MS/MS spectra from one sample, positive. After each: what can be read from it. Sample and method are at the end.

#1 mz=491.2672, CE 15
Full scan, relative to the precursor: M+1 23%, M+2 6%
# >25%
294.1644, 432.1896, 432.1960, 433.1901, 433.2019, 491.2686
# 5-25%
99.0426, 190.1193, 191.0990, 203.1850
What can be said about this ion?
Precursor loses C3H9N to 432.1960, C3H9N to 432.1896. No formula scored well. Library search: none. RT = 740 s

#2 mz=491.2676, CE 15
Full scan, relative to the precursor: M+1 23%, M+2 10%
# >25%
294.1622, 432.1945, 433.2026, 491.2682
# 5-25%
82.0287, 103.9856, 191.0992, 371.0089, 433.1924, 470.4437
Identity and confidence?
Precursor loses C3H9N to 432.1945. No formula scored well. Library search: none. RT = 793 s

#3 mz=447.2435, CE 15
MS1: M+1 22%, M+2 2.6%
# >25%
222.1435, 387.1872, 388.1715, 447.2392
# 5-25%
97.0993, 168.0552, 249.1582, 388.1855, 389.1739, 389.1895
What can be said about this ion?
Precursor loses C3H9N to 388.1715. No formula scored well. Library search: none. RT = 837 s

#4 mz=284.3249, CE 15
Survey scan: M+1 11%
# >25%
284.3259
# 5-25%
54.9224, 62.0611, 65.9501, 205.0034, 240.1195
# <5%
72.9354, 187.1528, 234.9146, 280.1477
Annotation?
No formula scored well. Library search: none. RT = 1172 s

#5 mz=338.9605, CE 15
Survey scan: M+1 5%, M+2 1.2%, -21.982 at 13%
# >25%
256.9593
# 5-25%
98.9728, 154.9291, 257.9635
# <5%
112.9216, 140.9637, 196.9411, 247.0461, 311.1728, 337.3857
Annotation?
Likely inorganic or metal-containing ion. RT = 1225 s

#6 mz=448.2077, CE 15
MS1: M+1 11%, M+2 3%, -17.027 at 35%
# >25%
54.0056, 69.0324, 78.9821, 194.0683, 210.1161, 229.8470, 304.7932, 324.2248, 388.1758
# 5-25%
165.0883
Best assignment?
No formula scored well. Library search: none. RT = 1248 s

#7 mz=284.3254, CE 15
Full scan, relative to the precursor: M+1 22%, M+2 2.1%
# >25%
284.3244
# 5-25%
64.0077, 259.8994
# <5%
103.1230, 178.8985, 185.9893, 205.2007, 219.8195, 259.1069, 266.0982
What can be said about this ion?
No formula scored well. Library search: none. RT = 1274 s

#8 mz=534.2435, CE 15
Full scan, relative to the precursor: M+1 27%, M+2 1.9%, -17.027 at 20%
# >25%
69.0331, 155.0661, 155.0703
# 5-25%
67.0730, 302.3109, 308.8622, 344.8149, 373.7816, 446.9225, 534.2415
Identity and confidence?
Formula candidates: C26H36N3O9+ 0.14. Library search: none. RT = 1277 s

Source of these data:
Instrument: Waters SYNAPT G2-S
